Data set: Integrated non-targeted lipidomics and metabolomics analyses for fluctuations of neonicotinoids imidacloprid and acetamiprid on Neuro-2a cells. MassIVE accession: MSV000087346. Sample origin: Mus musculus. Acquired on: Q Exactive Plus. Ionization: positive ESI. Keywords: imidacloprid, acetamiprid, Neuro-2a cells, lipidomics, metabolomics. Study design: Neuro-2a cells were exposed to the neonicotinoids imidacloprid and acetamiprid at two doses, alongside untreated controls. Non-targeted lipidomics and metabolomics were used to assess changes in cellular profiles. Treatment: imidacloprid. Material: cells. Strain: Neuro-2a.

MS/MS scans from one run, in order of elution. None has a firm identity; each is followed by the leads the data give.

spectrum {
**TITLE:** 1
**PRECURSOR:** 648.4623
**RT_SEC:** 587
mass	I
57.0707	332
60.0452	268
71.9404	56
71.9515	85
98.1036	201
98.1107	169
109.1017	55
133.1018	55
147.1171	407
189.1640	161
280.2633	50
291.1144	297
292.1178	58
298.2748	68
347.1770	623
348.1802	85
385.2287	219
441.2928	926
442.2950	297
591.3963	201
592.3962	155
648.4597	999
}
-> Likely formula C42H63O3P ([M+H]+, ion C42H64O3P+). Likely class: Benzene and substituted derivatives. What was isolated is the M+1 isotope of that ion.

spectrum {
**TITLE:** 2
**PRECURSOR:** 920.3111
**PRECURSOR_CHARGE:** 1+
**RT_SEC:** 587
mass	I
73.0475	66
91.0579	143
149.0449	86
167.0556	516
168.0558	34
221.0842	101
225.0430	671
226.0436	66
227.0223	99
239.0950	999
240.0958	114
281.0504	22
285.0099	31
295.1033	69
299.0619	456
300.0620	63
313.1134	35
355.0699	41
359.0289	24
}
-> Likely siloxane background ion.

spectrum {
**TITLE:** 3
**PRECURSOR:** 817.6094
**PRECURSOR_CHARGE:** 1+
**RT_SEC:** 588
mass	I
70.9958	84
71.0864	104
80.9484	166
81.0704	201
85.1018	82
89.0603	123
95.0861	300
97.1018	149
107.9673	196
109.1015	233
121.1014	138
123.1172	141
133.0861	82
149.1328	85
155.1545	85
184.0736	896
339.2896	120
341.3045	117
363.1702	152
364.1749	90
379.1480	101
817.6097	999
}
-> Small ions: 155.1545 C9H19N2+, 149.1328 C11H17+, 121.1014 C9H13+, 109.1015 C8H13+, 97.1018 C7H13+, 95.0861 C7H11+, 89.0603 C4H9O2+, 85.1018 C6H13+, 81.0704 C6H9+, 71.0864 C5H11+. No confident formula. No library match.

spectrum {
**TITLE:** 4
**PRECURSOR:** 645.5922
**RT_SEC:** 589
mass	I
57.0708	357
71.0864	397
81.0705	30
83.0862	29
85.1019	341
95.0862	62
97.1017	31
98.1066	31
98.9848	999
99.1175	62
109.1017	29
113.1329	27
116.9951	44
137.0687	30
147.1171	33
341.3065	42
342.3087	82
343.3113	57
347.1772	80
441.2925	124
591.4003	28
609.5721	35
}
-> Likely formula C39H81O4P ([M+H]+, ion C39H82O4P+). Likely class: Organic phosphoric acids and derivatives.
Peak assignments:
- 99.1175: C7H15+
- 98.9848: H4O4P+
- 95.0862: C7H11+
- 85.1019: C6H13+
- 71.0864: C5H11+
- 57.0708: C4H9+
Candidates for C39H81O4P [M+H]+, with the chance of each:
- tris(11-methyldodecyl) phosphate, CC(C)CCCCCCCCCCOP(=O)(OCCCCCCCCCCC(C)C)OCCCCCCCCCCC(C)C, p=0.06
- tritridecyl phosphate, CCCCCCCCCCCCCOP(=O)(OCCCCCCCCCCCCC)OCCCCCCCCCCCCC, p=0.05
- not listed, p=0.89

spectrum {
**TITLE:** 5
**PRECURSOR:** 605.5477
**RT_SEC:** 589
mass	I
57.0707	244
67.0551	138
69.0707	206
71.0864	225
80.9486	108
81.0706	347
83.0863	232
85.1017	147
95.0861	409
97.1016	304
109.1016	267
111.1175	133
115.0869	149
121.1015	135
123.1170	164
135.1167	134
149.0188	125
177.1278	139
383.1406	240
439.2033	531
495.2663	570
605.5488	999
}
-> Small ions: 135.1167 C10H15+, 121.1015 C9H13+, 115.0869 C5H11N2O+, 111.1175 C8H15+, 109.1016 C8H13+, 97.1016 C7H13+, 95.0861 C7H11+, 85.1017 C6H13+, 83.0863 C6H11+, 81.0706 C6H9+, 71.0864 C5H11+, 69.0707 C5H9+, 67.0551 C5H7+, 57.0707 C4H9+. No confident formula. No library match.

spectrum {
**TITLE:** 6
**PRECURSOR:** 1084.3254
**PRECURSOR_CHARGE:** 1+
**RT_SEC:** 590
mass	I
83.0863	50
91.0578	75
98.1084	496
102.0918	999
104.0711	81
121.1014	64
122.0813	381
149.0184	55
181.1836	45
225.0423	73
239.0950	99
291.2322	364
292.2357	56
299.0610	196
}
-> Small ions: 122.0813 C4H12NO3+, 121.1014 C9H13+, 104.0711 C4H10NO2+, 102.0918 C5H12NO+, 83.0863 C6H11+. No confident formula. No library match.

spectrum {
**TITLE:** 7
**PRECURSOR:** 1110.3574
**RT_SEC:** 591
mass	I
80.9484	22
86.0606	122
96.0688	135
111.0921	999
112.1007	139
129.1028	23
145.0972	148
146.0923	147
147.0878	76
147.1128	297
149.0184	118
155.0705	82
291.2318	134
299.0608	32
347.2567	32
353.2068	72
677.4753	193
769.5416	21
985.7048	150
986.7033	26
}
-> Small ions: 147.1128 C6H15N2O2+, 146.0923 C5H12N3O2+, 145.0972 C6H13N2O2+, 111.0921 C6H11N2+, 86.0606 C4H8NO+. No confident formula. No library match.

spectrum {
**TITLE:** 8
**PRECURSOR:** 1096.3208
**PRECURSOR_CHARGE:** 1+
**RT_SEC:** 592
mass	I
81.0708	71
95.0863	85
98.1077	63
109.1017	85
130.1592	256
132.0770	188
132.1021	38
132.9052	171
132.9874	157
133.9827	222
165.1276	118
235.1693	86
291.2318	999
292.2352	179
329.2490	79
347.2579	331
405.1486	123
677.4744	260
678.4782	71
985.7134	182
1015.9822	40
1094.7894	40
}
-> Small ions: 130.1592 C8H20N+, 109.1017 C8H13+, 95.0863 C7H11+, 81.0708 C6H9+. No confident formula. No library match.

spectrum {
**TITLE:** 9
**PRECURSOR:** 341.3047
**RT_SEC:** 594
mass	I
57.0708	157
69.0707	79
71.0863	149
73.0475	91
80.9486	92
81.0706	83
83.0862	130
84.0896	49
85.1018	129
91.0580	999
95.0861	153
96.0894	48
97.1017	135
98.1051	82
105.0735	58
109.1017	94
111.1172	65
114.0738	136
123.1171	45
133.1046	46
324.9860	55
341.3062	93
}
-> Composition C21H41O3+; not identified further. Possibly formed in the source. Much of the strong signal is not assigned to this ion.

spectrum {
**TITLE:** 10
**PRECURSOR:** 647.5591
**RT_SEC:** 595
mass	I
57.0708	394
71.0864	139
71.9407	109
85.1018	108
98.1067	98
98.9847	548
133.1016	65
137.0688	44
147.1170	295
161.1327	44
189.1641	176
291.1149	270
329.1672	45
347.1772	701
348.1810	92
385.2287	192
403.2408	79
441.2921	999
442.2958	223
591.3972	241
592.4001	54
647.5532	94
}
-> Composition C39H76NaO5+; not identified further. This ion alone may not settle the call.

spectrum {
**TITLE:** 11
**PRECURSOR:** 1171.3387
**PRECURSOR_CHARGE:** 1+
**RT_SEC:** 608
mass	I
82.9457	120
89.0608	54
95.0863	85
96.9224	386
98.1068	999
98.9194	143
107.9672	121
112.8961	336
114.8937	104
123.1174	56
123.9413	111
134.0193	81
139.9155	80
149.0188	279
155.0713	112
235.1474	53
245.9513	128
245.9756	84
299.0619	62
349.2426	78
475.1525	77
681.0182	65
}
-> Small ions: 155.0713 C8H11O3+, 95.0863 C7H11+, 89.0608 C4H9O2+. No confident formula. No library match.

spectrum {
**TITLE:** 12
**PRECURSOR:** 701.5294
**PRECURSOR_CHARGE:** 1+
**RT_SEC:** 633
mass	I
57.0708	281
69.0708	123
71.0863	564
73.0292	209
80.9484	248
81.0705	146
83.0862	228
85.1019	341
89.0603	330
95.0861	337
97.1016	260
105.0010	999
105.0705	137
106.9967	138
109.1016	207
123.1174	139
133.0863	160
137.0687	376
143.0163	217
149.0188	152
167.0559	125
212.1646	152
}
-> Small ions: 133.0863 C6H13O3+, 109.1016 C8H13+, 105.0705 C8H9+, 97.1016 C7H13+, 95.0861 C7H11+, 89.0603 C4H9O2+, 85.1019 C6H13+, 83.0862 C6H11+, 81.0705 C6H9+, 73.0292 C3H5O2+, 71.0863 C5H11+, 69.0708 C5H9+, 57.0708 C4H9+. No confident formula. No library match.

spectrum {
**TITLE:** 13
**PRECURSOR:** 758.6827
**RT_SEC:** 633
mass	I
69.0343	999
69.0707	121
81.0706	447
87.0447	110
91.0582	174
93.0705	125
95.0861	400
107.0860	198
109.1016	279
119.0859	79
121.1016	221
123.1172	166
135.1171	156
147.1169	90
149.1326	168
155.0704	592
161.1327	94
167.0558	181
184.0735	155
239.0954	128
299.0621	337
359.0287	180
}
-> Small ions: 161.1327 C12H17+, 149.1326 C11H17+, 147.1169 C11H15+, 135.1171 C10H15+, 121.1016 C9H13+, 119.0859 C9H11+, 109.1016 C8H13+, 107.0860 C8H11+, 95.0861 C7H11+, 93.0705 C7H9+, 87.0447 C4H7O2+, 81.0706 C6H9+, 69.0707 C5H9+, 69.0343 C4H5O+. No confident formula. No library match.

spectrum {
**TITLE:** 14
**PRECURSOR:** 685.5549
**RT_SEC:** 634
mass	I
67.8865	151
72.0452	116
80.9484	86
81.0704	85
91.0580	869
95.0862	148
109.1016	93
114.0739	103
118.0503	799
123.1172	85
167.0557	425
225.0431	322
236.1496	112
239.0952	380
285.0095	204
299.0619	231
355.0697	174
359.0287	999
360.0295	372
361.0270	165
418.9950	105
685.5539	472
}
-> Small ions: 118.0503 C4H8NO3+, 109.1016 C8H13+, 95.0862 C7H11+, 81.0704 C6H9+, 72.0452 C3H6NO+. No confident formula. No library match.

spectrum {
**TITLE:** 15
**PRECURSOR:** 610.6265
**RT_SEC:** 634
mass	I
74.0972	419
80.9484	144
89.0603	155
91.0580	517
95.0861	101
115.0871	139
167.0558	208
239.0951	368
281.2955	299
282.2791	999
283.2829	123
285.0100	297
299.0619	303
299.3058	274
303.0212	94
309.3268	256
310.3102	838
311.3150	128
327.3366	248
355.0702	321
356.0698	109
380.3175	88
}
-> Small ions: 115.0871 C5H11N2O+, 95.0861 C7H11+, 89.0603 C4H9O2+, 74.0972 C4H12N+. No confident formula. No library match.

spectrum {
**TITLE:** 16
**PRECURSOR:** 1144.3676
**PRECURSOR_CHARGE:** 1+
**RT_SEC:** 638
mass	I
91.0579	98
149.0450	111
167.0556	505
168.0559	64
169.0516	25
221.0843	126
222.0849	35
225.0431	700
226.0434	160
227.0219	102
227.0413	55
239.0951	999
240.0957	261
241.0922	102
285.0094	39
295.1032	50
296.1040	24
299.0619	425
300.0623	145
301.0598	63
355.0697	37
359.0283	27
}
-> Likely siloxane background ion.

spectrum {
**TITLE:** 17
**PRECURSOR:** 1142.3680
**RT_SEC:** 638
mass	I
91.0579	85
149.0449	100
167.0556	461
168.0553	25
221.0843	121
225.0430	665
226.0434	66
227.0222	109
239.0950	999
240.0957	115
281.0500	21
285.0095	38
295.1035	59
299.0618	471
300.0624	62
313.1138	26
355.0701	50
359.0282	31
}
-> Likely siloxane background ion.

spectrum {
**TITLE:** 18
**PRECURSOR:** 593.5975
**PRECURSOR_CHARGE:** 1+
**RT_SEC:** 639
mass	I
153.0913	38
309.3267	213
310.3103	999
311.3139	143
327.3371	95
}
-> Likely CCCCCCCCCCCCCCCCCC(=O)NCCNC(=O)CCCCCCCCCCCCCCCCC or a close isomer (C38H76N2O2, [M+H]+). Likely class: Fatty Acyls.
Peak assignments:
- 327.3371: C20H43N2O+
- 310.3103: C20H40NO+
- 309.3267: C20H41N2+
Candidates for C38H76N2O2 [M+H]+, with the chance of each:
- CCCCCCCCCCCCCCCCCC(=O)NCCNC(=O)CCCCCCCCCCCCCCCCC, p=0.75
- not listed, p=0.25

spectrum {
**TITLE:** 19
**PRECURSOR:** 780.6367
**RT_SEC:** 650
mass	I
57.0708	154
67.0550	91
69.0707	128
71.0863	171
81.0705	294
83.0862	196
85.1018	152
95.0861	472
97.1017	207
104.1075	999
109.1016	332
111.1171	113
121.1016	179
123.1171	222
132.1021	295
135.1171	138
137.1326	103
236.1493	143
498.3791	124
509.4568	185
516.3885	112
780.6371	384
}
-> Small ions: 137.1326 C10H17+, 135.1171 C10H15+, 121.1016 C9H13+, 111.1171 C8H15+, 109.1016 C8H13+, 104.1075 C5H14NO+, 97.1017 C7H13+, 95.0861 C7H11+, 85.1018 C6H13+, 83.0862 C6H11+, 81.0705 C6H9+, 71.0863 C5H11+, 69.0707 C5H9+, 67.0550 C5H7+, 57.0708 C4H9+. No confident formula. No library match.

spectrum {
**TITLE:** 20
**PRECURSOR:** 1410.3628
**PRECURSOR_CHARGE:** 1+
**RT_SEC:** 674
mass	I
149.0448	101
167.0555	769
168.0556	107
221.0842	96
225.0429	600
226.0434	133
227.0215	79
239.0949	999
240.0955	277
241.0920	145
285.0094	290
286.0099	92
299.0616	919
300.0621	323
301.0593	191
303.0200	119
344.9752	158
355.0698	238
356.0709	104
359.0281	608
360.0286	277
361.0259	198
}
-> Likely siloxane background ion.

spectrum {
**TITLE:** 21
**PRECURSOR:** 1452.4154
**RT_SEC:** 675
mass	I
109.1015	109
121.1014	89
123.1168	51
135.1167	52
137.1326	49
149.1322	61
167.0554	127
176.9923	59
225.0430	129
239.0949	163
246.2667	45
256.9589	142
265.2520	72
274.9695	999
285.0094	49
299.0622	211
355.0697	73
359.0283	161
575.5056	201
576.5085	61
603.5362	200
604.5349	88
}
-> Small ions: 135.1167 C10H15+, 121.1014 C9H13+, 109.1015 C8H13+. No confident formula. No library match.

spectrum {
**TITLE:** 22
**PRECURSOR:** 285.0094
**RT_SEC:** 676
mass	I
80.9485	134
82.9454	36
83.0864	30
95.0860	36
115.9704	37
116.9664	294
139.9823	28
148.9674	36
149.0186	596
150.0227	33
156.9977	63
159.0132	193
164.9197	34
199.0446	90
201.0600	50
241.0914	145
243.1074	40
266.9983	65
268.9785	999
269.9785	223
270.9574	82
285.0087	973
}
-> No confident formula. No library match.
